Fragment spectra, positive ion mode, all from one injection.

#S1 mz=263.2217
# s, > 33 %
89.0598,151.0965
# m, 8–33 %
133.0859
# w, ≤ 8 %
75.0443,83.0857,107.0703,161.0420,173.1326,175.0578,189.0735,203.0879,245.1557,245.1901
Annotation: [M+H]+ of C14H30O4; a weak lead is 2-[2-(2-octoxyethoxy)ethoxy]ethanol, CCCCCCCCOCCOCCOCCO or something close to it. Class: Organooxygen compounds. Confidence 0.51. Eluted at 577 s.
Annotated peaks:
- 151.0965 C6H15O4+
- 107.0703 C4H11O3+
Ranked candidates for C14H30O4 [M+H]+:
- 2-[2-(2-octoxyethoxy)ethoxy]ethanol, CCCCCCCCOCCOCCOCCO 14%
- not listed 86%

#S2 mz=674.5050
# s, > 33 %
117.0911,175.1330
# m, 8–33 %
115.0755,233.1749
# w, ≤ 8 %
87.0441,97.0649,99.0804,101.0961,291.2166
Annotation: Likely PPG (11), CC(O)COC(C)COC(C)COC(C)COC(C)COC(C)COC(C)COC(C)COC(C)COC(C)COC(C)CO (C33H68O12, [M+NH4]+). Class: Organooxygen compounds. Confidence 0.71. Eluted at 579 s.
Annotated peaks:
- 233.1749 C12H25O4+
- 175.1330 C9H19O3+
- 117.0911 C6H13O2+
- 115.0755 C6H11O2+
- 101.0961 C6H13O+
- 99.0804 C6H11O+
Ranked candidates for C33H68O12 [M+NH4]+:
- PPG (11), CC(O)COC(C)COC(C)COC(C)COC(C)COC(C)COC(C)COC(C)COC(C)COC(C)COC(C)CO 71%
- not listed 29%

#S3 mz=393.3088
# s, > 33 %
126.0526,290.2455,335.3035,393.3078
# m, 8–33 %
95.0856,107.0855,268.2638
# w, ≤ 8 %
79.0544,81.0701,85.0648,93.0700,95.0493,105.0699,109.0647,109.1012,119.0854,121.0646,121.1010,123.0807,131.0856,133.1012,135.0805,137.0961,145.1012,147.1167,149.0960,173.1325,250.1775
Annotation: [M+Na]+ of C21H42N2O3; a weak lead is Myristamidopropyl betaine, CCCCCCCCCCCCCC(=O)NCCC[N+](C)(C)CC(=O)[O-] or something close to it. Class: Carboxylic acids and derivatives. Confidence 0.65. Eluted at 580 s.
Annotated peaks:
- 393.3078 C21H42N2NaO3+ (precursor)
- 335.3035 C19H40N2NaO+
- 290.2455 C17H33NNaO+
- 268.2638 C17H34NO+
- 250.1775 C13H25NNaO2+
- 173.1325 C13H17+
- 149.0960 C10H13O+
- 147.1167 C11H15+
- 145.1012 C11H13+
- 137.0961 C9H13O+
- 135.0805 C9H11O+
- 133.1012 C10H13+
- 131.0856 C10H11+
- 126.0526 C4H9NNaO2+
- 123.0807 C8H11O+
- 121.1010 C9H13+
- 121.0646 C8H9O+
- 119.0854 C9H11+
- 109.1012 C8H13+
- 109.0647 C7H9O+
- 107.0855 C8H11+
- 105.0699 C8H9+
- 95.0856 C7H11+
- 95.0493 C6H7O+
- 93.0700 C7H9+
- 85.0648 C5H9O+
- 81.0701 C6H9+
- 79.0544 C6H7+
Ranked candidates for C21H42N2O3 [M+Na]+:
- Myristamidopropyl betaine, CCCCCCCCCCCCCC(=O)NCCC[N+](C)(C)CC(=O)[O-] 65%
- not listed 35%

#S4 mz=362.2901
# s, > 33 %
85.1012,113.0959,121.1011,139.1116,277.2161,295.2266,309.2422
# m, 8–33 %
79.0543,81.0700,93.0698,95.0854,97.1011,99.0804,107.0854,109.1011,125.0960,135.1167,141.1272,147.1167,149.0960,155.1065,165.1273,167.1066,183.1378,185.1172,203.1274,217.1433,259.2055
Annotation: A weak lead: FA 18:1;O3 methyl ester, C19H36O5, [M+NH4]+. Confidence 0.56. Eluted at 581 s.
Annotated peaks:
- 309.2422 C19H33O3+
- 295.2266 C18H31O3+
- 277.2161 C18H29O2+
- 259.2055 C18H27O+
- 217.1433 C11H21O4+
- 203.1274 C10H19O4+
- 185.1172 C10H17O3+
- 183.1378 C11H19O2+
- 167.1066 C10H15O2+
- 165.1273 C11H17O+
- 155.1065 C9H15O2+
- 149.0960 C10H13O+
- 147.1167 C11H15+
- 141.1272 C9H17O+
- 139.1116 C9H15O+
- 135.1167 C10H15+
- 125.0960 C8H13O+
- 121.1011 C9H13+
- 113.0959 C7H13O+
- 109.1011 C8H13+
- 107.0854 C8H11+
- 99.0804 C6H11O+
- 97.1011 C7H13+
- 95.0854 C7H11+
- 93.0698 C7H9+
- 85.1012 C6H13+
- 81.0700 C6H9+
- 79.0543 C6H7+

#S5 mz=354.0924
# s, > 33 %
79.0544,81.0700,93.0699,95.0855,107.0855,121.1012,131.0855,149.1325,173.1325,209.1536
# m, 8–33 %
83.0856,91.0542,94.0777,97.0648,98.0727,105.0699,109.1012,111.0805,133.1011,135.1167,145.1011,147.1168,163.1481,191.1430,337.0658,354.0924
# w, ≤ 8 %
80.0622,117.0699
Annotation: Mass differences fit NH3 to 337.0658. By mass alone: 149.1325 C11H17+, 147.1168 C11H15+, 145.1011 C11H13+, 135.1167 C10H15+, 133.1011 C10H13+, 131.0855 C10H11+, 121.1012 C9H13+, 117.0699 C9H9+, 111.0805 C7H11O+, 109.1012 C8H13+, 107.0855 C8H11+, 105.0699 C8H9+, 97.0648 C6H9O+, 95.0855 C7H11+, 93.0699 C7H9+, 91.0542 C7H7+, 83.0856 C6H11+, 81.0700 C6H9+, 79.0544 C6H7+. Formula candidates: C17H21ClNO3S+ (score 0.42, explains 100%). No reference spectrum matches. Eluted at 581 s.

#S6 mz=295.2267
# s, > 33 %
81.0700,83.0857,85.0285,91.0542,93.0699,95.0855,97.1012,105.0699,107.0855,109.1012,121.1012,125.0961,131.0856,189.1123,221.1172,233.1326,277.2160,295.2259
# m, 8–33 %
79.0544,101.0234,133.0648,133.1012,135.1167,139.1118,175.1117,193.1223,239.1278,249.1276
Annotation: Composition C18H31O3+; not identified further. Confidence 1.00. Eluted at 582 s.
Annotated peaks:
- 295.2259 C18H31O3+ (precursor)
- 277.2160 C18H29O2+
- 193.1223 C12H17O2+
- 139.1118 C9H15O+
- 135.1167 C10H15+
- 133.1012 C10H13+
- 133.0648 C9H9O+
- 131.0856 C10H11+
- 125.0961 C8H13O+
- 121.1012 C9H13+
- 109.1012 C8H13+
- 107.0855 C8H11+
- 105.0699 C8H9+
- 101.0234 C4H5O3+
- 97.1012 C7H13+
- 95.0855 C7H11+
- 93.0699 C7H9+
- 91.0542 C7H7+
- 85.0285 C4H5O2+
- 83.0857 C6H11+
- 81.0700 C6H9+
- 79.0544 C6H7+

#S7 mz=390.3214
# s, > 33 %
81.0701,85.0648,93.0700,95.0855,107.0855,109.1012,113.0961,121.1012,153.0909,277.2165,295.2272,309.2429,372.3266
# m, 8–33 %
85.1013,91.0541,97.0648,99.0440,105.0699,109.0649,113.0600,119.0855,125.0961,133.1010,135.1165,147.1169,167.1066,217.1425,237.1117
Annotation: Ion C21H44NO5+, likely [M+NH4]+ of C21H40O5; structure open. This scan alone may not settle the call. Confidence 0.70. Eluted at 582 s.
Annotated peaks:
- 309.2429 C19H33O3+
- 295.2272 C18H31O3+
- 277.2165 C18H29O2+
- 167.1066 C10H15O2+
- 153.0909 C9H13O2+
- 147.1169 C11H15+
- 135.1165 C10H15+
- 133.1010 C10H13+
- 125.0961 C8H13O+
- 121.1012 C9H13+
- 119.0855 C9H11+
- 113.0961 C7H13O+
- 113.0600 C6H9O2+
- 109.1012 C8H13+
- 109.0649 C7H9O+
- 107.0855 C8H11+
- 105.0699 C8H9+
- 99.0440 C5H7O2+
- 97.0648 C6H9O+
- 95.0855 C7H11+
- 93.0700 C7H9+
- 91.0541 C7H7+
- 85.1013 C6H13+
- 85.0648 C5H9O+
- 81.0701 C6H9+

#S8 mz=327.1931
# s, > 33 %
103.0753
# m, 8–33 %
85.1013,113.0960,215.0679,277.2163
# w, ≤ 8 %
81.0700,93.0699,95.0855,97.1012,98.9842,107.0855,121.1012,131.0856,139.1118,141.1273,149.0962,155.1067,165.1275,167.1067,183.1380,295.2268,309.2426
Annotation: Best ion formula, uncertain: C14H32O6P+. Confidence 0.75. Eluted at 582 s.
Annotated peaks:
- 215.0679 C6H16O6P+
- 183.1380 C11H19O2+
- 165.1275 C11H17O+
- 139.1118 C9H15O+
- 121.1012 C9H13+
- 113.0960 C7H13O+
- 103.0753 C5H11O2+
- 98.9842 H4O4P+
- 95.0855 C7H11+
- 85.1013 C6H13+

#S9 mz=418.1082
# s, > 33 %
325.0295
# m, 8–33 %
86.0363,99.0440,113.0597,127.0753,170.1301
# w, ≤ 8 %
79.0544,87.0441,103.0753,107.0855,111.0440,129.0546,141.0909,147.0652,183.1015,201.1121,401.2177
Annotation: By mass alone: 127.0753 C7H11O2+, 113.0597 C6H9O2+, 107.0855 C8H11+, 103.0753 C5H11O2+, 99.0440 C5H7O2+. Formula candidates: C11H26NNaO12P+ (score 0.11, explains 97%). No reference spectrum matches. Eluted at 583 s.

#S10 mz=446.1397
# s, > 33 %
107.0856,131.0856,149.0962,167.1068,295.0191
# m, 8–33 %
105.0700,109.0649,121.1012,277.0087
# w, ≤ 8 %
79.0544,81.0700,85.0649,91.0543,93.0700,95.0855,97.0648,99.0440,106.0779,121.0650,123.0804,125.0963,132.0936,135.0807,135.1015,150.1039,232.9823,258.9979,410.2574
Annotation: By mass alone: 167.1068 C10H15O2+, 149.0962 C10H13O+, 135.1015 C6H15O3+, 131.0856 C10H11+, 121.1012 C9H13+, 109.0649 C7H9O+, 107.0856 C8H11+, 105.0700 C8H9+, 93.0700 C7H9+, 91.0543 C7H7+, 85.0649 C5H9O+, 79.0544 C6H7+. Formula: undetermined. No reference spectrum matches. Eluted at 584 s.

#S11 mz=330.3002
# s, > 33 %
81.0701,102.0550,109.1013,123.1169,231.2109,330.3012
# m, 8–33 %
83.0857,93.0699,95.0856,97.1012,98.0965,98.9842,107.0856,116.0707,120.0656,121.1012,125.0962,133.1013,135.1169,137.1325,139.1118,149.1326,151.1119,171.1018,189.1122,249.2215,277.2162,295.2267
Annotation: [M+H]+ of C19H39NO3; a weak lead is CCCCCCCCCCCCCCCNC(C(=O)O)C(C)O or something close to it. Confidence 0.51. Eluted at 584 s.
Annotated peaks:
- 330.3012 C19H40NO3+ (precursor)
- 249.2215 C17H29O+
- 231.2109 C17H27+
- 171.1018 C9H15O3+
- 151.1119 C10H15O+
- 149.1326 C11H17+
- 139.1118 C9H15O+
- 137.1325 C10H17+
- 135.1169 C10H15+
- 133.1013 C10H13+
- 125.0962 C8H13O+
- 123.1169 C9H15+
- 121.1012 C9H13+
- 120.0656 C4H10NO3+
- 116.0707 C5H10NO2+
- 109.1013 C8H13+
- 107.0856 C8H11+
- 102.0550 C4H8NO2+
- 98.0965 C6H12N+
- 97.1012 C7H13+
- 95.0856 C7H11+
- 93.0699 C7H9+
- 83.0857 C6H11+
- 81.0701 C6H9+
Ranked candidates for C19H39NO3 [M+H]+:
- CCCCCCCCCCCCCCCNC(C(=O)O)C(C)O 51%
- not listed 49%

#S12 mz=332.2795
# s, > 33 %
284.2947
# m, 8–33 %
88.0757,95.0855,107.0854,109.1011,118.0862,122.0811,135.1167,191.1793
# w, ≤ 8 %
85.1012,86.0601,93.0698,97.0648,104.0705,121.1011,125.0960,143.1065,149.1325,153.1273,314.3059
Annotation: Best ion formula, uncertain: C18H38NO4+. Confidence 0.89. Eluted at 584 s.
Annotated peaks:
- 153.1273 C10H17O+
- 135.1167 C10H15+
- 121.1011 C9H13+
- 109.1011 C8H13+
- 107.0854 C8H11+
- 95.0855 C7H11+
- 93.0698 C7H9+

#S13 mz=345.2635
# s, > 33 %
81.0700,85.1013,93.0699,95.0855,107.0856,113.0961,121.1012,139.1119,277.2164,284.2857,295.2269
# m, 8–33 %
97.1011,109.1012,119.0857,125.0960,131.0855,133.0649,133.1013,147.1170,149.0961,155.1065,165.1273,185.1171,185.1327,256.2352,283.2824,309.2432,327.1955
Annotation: A weak lead: FA 18:1;O3 methyl ester, C19H36O5, [M+H]+. Confidence 0.52. Eluted at 587 s.
Annotated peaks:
- 309.2432 C19H33O3+
- 295.2269 C18H31O3+
- 277.2164 C18H29O2+
- 185.1327 C14H17+
- 185.1171 C10H17O3+
- 165.1273 C11H17O+
- 155.1065 C9H15O2+
- 149.0961 C10H13O+
- 147.1170 C11H15+
- 139.1119 C9H15O+
- 133.1013 C10H13+
- 133.0649 C9H9O+
- 131.0855 C10H11+
- 125.0960 C8H13O+
- 121.1012 C9H13+
- 119.0857 C9H11+
- 113.0961 C7H13O+
- 109.1012 C8H13+
- 107.0856 C8H11+
- 97.1011 C7H13+
- 95.0855 C7H11+
- 93.0699 C7H9+
- 85.1013 C6H13+
- 81.0700 C6H9+

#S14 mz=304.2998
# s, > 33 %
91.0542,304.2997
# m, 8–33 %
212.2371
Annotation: [M]+ of C21H38N: Benzododecinium, CCCCCCCCCCCC[N+](C)(C)Cc1ccccc1, or an isomer much like it. Class: Benzene and substituted derivatives. Confidence 0.97. Eluted at 587 s.
Annotated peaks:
- 304.2997 C21H38N+ (precursor)
- 212.2371 C14H30N+
- 91.0542 C7H7+
Ranked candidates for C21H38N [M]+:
- Benzododecinium, CCCCCCCCCCCC[N+](C)(C)Cc1ccccc1 97%
- not listed 3%

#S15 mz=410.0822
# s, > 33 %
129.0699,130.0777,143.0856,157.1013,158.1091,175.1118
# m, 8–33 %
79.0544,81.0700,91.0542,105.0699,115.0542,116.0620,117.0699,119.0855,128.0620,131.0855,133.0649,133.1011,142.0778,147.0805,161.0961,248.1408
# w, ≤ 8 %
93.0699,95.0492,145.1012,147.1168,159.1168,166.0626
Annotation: By mass alone: 159.1168 C12H15+, 157.1013 C12H13+, 147.1168 C11H15+, 145.1012 C11H13+, 143.0856 C11H11+, 133.1011 C10H13+, 131.0855 C10H11+, 129.0699 C10H9+, 119.0855 C9H11+, 117.0699 C9H9+, 115.0542 C9H7+, 105.0699 C8H9+, 95.0492 C6H7O+, 93.0699 C7H9+, 91.0542 C7H7+, 81.0700 C6H9+, 79.0544 C6H7+. Formula candidates: C22H18Cl2N3O+ (score 0.47, explains 100%); C19H21ClNO5S+ (score 0.13, explains 100%); C12H22NNaO11P+ (score 0.10, explains 100%). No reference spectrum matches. Eluted at 587 s.

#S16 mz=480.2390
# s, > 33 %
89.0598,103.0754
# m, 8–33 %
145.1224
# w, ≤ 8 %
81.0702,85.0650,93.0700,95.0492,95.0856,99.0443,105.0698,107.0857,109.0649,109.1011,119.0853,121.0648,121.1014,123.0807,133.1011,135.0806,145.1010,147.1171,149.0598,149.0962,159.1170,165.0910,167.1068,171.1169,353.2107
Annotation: By mass alone: 145.1224 C8H17O2+, 107.0857 C8H11+, 103.0754 C5H11O2+, 95.0856 C7H11+, 89.0598 C4H9O2+, 81.0702 C6H9+. Formula candidates: C28H34NO6+ (score 0.26, explains 100%). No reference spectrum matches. Eluted at 588 s.

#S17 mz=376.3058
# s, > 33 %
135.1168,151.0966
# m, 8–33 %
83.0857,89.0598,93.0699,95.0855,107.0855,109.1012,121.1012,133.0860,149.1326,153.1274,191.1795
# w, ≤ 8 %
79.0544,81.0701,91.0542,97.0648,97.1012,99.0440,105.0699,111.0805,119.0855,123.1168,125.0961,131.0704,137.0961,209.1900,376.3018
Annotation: Ion C20H42NO5+, likely [M+NH4]+ of C20H38O5; structure open. Confidence 0.89. Eluted at 588 s.
Annotated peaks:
- 376.3018 C20H42NO5+ (precursor)
- 191.1795 C14H23+
- 153.1274 C10H17O+
- 151.0966 C6H15O4+
- 149.1326 C11H17+
- 135.1168 C10H15+
- 131.0704 C6H11O3+
- 125.0961 C8H13O+
- 121.1012 C9H13+
- 119.0855 C9H11+
- 109.1012 C8H13+
- 107.0855 C8H11+
- 97.0648 C6H9O+
- 95.0855 C7H11+
- 93.0699 C7H9+
- 91.0542 C7H7+
- 83.0857 C6H11+

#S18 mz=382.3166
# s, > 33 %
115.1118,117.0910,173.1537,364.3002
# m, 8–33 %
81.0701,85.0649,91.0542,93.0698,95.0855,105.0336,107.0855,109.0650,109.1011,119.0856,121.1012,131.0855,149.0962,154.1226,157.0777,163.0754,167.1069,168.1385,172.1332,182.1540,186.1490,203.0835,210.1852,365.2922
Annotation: By mass alone: 173.1537 C10H21O2+, 172.1332 C9H18NO2+, 168.1385 C10H18NO+, 167.1069 C10H15O2+, 154.1226 C9H16NO+, 149.0962 C10H13O+, 131.0855 C10H11+, 121.1012 C9H13+, 119.0856 C9H11+, 117.0910 C6H13O2+, 115.1118 C7H15O+, 109.1011 C8H13+, 109.0650 C7H9O+, 107.0855 C8H11+, 95.0855 C7H11+, 93.0698 C7H9+, 91.0542 C7H7+, 85.0649 C5H9O+, 81.0701 C6H9+. Formula: undetermined. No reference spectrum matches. Eluted at 589 s.

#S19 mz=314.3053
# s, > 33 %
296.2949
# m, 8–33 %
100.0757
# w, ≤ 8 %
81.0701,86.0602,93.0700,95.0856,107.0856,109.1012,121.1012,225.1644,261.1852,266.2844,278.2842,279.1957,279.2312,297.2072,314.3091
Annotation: A weak lead: SPB 19:1;O2, C19H39NO2, [M+H]+. Confidence 0.57. Eluted at 590 s.
Annotated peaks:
- 314.3091 C19H40NO2+ (precursor)
- 296.2949 C19H38NO+
- 100.0757 C5H10NO+
- 95.0856 C7H11+
- 86.0602 C4H8NO+

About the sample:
Source given for the study: environmental samples
MS platform: Q Exactive
Preparation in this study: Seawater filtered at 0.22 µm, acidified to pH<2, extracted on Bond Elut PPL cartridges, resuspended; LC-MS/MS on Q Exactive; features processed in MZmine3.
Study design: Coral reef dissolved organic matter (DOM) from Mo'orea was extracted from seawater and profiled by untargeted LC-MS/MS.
Setting: coral reef, Mo'orea
Method: Q Exactive LC-MS/MS, PPL extract
Material: seawater DOM (PPL extract)
Dataset: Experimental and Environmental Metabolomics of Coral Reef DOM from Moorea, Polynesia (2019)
